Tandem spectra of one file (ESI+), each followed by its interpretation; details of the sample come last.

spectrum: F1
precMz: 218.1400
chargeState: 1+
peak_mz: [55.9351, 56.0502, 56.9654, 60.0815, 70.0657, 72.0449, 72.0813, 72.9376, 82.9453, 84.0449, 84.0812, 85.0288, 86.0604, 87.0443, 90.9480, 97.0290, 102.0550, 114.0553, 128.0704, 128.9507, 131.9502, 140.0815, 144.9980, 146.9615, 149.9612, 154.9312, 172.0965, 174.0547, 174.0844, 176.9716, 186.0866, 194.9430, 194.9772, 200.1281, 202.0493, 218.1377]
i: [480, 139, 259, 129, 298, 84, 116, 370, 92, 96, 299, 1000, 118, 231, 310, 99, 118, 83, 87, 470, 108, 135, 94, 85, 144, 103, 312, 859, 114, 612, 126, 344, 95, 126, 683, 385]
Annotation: Ion formula C10H20NO4+; adduct and structure open. This scan alone may not settle the call. Some main peaks are unassigned, so the spectrum may be mixed. Retention 31 s.

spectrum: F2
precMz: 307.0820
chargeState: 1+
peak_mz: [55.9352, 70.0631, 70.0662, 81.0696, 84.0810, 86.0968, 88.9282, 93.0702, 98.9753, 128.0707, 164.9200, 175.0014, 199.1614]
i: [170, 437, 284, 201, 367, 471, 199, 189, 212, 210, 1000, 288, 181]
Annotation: By mass alone: 93.0702 C7H9+, 86.0968 C5H12N+, 84.0810 C5H10N+, 70.0662 C4H8N+. Retention 32 s.

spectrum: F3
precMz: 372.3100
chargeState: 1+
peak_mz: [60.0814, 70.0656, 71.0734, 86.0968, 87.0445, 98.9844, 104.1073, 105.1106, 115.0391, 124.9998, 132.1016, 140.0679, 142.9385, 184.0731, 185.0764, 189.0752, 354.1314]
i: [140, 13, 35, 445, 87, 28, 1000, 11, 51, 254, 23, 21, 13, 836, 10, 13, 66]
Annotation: By mass alone: 115.0391 C5H7O3+, 104.1073 C5H14NO+, 87.0445 C4H7O2+, 86.0968 C5H12N+, 60.0814 C3H10N+. Retention 32 s.

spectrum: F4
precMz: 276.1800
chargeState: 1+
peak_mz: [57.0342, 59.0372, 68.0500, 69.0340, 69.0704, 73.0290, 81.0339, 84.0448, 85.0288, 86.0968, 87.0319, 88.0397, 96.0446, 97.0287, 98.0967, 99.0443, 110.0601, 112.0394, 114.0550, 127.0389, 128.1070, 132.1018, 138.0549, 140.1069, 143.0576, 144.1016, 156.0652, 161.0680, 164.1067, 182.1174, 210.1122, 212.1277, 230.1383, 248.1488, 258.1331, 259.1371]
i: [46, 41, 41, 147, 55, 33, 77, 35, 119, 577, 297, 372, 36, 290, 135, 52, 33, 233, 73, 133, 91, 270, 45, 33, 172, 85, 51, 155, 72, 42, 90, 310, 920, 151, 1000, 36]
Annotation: Likely inorganic or metal-containing ion. This scan alone may not settle the call. Retention 32 s.

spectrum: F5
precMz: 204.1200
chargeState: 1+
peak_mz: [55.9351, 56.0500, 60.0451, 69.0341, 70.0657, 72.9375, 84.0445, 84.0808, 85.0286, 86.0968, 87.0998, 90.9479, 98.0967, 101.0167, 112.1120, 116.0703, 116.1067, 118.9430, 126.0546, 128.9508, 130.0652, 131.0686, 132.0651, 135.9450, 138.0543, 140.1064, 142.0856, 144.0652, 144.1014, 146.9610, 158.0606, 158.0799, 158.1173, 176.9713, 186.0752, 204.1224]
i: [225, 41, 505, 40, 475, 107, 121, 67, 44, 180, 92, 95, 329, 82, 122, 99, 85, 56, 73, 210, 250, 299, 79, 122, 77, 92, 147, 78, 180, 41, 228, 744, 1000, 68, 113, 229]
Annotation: Likely inorganic or metal-containing ion. This scan alone may not settle the call. Retention 32 s.

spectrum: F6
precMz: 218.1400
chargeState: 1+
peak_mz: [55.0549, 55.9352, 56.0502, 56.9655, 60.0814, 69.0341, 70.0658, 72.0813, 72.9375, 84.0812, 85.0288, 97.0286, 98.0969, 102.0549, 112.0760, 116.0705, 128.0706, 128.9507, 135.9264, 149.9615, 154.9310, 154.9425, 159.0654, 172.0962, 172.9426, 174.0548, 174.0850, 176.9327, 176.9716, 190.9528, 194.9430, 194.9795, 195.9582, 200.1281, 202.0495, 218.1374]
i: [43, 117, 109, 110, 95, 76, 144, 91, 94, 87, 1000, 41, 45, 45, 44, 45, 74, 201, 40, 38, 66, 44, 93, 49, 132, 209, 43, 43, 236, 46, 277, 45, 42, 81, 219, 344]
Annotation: Ion formula probably C10H20NO4+. Retention 33 s.

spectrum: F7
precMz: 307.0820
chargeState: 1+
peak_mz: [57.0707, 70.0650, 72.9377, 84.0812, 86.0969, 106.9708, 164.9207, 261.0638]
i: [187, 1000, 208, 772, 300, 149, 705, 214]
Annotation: By mass alone: 86.0969 C5H12N+, 84.0812 C5H10N+, 70.0650 C4H8N+, 57.0707 C4H9+. Retention 33 s.

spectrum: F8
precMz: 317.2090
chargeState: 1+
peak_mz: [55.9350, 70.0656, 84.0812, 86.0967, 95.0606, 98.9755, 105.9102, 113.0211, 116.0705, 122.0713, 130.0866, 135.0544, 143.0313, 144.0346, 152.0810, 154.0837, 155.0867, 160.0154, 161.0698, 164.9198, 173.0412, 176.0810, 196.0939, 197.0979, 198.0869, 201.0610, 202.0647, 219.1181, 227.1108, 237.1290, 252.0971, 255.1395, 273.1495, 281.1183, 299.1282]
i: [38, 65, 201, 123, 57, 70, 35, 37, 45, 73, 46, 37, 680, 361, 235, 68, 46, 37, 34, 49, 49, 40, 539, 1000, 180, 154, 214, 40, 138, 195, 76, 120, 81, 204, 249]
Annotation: Ion formula probably C15H29N2O5+. This scan alone may not settle the call. Retention 34 s.

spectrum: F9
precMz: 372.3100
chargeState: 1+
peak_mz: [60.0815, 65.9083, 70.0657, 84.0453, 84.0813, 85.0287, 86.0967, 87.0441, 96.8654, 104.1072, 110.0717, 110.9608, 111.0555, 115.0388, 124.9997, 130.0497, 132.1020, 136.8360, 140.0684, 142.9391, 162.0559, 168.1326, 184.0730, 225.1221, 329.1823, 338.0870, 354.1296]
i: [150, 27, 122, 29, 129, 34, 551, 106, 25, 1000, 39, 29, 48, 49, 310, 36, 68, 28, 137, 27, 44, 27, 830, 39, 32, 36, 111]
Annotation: By mass alone: 104.1072 C5H14NO+, 87.0441 C4H7O2+, 86.0967 C5H12N+, 84.0813 C5H10N+, 70.0657 C4H8N+, 60.0815 C3H10N+. Retention 34 s.

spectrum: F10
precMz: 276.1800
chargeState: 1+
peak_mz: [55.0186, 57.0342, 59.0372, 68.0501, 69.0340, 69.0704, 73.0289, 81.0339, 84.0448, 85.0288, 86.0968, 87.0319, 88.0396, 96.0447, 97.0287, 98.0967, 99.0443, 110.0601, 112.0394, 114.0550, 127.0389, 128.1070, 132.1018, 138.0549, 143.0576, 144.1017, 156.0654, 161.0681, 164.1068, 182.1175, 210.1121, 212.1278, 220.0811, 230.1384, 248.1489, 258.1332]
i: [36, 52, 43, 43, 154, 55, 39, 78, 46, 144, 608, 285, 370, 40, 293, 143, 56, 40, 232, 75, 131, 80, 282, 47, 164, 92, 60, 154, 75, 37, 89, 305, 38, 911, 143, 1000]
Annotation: Likely inorganic or metal-containing ion. This scan alone may not settle the call. Retention 34 s.

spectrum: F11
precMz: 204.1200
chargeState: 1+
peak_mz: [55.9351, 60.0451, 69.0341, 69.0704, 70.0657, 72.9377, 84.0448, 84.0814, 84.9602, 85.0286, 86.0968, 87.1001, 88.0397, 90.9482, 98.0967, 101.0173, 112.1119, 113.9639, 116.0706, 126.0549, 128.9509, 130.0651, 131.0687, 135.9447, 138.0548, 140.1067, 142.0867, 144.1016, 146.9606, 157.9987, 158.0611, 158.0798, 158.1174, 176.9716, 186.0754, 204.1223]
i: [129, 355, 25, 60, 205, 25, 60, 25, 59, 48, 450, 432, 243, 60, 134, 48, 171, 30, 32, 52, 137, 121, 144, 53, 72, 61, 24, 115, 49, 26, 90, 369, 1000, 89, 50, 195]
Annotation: Likely inorganic or metal-containing ion. This scan alone may not settle the call. Retention 34 s.

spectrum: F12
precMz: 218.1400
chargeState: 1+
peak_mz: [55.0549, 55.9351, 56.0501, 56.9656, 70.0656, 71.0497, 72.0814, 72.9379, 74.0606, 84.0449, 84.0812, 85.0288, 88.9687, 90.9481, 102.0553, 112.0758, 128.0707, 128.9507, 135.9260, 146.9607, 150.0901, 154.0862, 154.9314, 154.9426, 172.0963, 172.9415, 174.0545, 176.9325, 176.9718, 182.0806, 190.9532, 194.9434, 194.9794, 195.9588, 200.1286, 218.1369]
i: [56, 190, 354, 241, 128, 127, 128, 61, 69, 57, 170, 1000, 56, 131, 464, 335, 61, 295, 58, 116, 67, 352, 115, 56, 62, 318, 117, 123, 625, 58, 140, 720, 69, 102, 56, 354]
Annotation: Ion formula C10H20NO4+; adduct and structure open. This scan alone may not settle the call. Retention 34 s.

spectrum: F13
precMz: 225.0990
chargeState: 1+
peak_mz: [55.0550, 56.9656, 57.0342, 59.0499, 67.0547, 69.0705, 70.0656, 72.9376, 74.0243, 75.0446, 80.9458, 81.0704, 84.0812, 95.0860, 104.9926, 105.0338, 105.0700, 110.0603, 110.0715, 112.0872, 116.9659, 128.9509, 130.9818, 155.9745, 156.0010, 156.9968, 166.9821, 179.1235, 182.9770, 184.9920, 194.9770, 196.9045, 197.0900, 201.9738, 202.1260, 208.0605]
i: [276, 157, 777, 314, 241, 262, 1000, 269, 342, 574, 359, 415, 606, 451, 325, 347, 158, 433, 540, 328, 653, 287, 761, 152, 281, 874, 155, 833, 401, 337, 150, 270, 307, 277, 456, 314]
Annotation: Likely inorganic or metal-containing ion. This scan alone may not settle the call. Retention 35 s.

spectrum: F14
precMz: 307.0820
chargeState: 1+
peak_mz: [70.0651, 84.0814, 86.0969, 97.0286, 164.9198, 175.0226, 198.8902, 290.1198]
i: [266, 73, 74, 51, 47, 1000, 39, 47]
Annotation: By mass alone: 86.0969 C5H12N+, 84.0814 C5H10N+, 70.0651 C4H8N+. Retention 35 s.

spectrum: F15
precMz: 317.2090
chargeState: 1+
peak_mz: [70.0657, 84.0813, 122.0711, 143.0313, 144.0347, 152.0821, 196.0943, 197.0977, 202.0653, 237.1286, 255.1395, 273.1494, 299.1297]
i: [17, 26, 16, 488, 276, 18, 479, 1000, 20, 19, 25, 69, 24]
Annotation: Ion formula probably C15H29N2O5+. This scan alone may not settle the call. Some main peaks are unassigned, so the spectrum may be mixed. Retention 35 s.

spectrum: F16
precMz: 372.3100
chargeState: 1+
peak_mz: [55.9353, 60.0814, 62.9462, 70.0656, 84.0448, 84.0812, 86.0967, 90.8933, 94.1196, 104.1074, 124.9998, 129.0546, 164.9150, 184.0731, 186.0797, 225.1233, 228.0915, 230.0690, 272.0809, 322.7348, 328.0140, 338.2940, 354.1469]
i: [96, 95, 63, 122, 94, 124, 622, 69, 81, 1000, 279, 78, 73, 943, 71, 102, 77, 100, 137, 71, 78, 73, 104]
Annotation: By mass alone: 104.1074 C5H14NO+, 86.0967 C5H12N+, 84.0812 C5H10N+, 84.0448 C4H6NO+, 70.0656 C4H8N+, 60.0814 C3H10N+. Retention 35 s.

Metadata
Mass spectrometer: Q Exactive
Preparation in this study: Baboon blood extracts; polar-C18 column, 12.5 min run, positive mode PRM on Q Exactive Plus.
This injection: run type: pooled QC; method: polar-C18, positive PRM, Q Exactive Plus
Title: Massive UTEP BB Pos PRM 04192019
Accession: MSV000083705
